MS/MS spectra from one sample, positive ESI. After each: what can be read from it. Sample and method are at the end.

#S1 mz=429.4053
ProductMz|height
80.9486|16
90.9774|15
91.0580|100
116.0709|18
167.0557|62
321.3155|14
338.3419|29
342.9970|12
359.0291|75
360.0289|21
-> Neutral losses: C3H9NO2 to 338.3419. By mass alone: 116.0709 C5H10NO2+. RT = 10.3 min

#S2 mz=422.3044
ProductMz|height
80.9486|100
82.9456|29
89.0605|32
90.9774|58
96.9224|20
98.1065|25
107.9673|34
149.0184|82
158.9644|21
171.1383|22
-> By mass alone: 89.0605 C4H9O2+. RT = 10.3 min

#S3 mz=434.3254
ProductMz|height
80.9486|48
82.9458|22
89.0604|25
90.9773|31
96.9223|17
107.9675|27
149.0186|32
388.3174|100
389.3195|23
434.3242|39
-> By mass alone: 89.0604 C4H9O2+. RT = 10.3 min

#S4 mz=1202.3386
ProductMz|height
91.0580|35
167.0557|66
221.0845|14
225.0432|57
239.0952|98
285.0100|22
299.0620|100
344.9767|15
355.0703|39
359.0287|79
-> Likely siloxane background ion. (p = 0.95). RT = 10.3 min

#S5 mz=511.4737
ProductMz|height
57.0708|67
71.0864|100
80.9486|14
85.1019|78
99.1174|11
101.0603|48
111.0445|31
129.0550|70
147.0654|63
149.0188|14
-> Best ion formula, uncertain: C32H63O4+. Likely class: Fatty Acyls. A better scan would help confirm this. (p = 0.87). RT = 10.3 min.
Peaks: 57.0708 C4H9+; 71.0864 C5H11+; 85.1019 C6H13+; 99.1174 C7H15+; 101.0603 C5H9O2+; 111.0445 C6H7O2+; 129.0550 C6H9O3+; 147.0654 C6H11O4+

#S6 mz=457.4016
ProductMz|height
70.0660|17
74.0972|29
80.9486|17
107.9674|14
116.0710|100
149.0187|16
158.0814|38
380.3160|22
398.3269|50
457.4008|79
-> By mass alone: 116.0710 C5H10NO2+, 74.0972 C4H12N+, 70.0660 C4H8N+. Formula candidates: C26H53N2O4+, score 0.18. RT = 10.3 min

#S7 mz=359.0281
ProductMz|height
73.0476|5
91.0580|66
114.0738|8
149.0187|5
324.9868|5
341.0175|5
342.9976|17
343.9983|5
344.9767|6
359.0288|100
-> Formula candidates: C10H15O12S+, score 0.30. RT = 10.4 min

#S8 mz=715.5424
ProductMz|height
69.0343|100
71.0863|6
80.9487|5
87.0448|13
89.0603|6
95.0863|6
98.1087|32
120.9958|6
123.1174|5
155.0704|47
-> Best ion formula, uncertain: C46H76KO3+. This ion alone may not settle the call. (p = 0.66). RT = 10.3 min.
Peaks: 69.0343 C4H5O+; 71.0863 C5H11+; 87.0448 C4H7O2+; 95.0863 C7H11+; 155.0704 C8H11O3+

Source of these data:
Organism or sample type: Mus musculus
MS platform: Q Exactive Plus
Material: cells
Strain: Neuro-2a
Treatment: imidacloprid
Project: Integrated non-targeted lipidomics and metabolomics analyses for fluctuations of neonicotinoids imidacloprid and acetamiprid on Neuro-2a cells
